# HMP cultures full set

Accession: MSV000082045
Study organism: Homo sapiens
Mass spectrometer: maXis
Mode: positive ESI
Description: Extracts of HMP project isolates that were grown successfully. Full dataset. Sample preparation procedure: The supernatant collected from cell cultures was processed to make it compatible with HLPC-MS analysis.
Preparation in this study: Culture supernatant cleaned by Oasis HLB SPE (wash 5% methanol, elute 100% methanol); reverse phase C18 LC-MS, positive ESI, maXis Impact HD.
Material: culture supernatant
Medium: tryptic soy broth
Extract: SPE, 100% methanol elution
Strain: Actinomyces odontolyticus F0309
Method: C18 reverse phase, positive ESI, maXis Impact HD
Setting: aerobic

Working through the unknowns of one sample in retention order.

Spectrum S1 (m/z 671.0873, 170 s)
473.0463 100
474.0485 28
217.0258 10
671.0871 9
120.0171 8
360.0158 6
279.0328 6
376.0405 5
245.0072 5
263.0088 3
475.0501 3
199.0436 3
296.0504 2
Ranked ion formulas (unconfirmed): C28H24NaO18+, score 0.12. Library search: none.

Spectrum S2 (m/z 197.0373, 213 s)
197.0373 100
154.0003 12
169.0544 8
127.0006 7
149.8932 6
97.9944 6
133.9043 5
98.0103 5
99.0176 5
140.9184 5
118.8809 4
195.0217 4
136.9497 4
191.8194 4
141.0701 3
Fragments with one fitting formula: 99.0176 C3H3N2O2+. No formula scored well. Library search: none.

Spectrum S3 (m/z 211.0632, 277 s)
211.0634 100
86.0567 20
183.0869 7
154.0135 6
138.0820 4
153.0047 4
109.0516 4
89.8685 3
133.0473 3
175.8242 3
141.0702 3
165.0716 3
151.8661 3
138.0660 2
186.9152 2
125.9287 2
Fragments with one fitting formula: 141.0702 C11H9+. No formula scored well. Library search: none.

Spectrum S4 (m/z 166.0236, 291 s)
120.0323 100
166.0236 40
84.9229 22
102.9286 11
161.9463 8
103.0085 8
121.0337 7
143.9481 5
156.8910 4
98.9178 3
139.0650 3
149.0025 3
Best ion formula, uncertain: C6H4N3O3+. A better scan would help confirm this.

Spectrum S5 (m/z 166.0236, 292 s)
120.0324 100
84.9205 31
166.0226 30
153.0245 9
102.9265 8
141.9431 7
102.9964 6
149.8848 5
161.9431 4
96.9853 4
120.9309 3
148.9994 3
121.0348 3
Best ion formula, uncertain: C6H4N3O3+. A better scan would help confirm this.

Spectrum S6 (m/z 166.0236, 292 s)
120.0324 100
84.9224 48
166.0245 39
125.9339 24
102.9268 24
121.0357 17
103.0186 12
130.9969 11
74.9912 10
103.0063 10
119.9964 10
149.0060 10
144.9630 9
Best ion formula, uncertain: C6H4N3O3+. A better scan would help confirm this.

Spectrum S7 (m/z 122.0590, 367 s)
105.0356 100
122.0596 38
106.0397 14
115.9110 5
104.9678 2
Best ion formula, uncertain: C7H8NO+. A better scan would help confirm this.

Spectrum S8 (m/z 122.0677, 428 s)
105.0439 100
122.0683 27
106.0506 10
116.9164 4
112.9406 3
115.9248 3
Best ion formula, uncertain: CH8N5O2+.
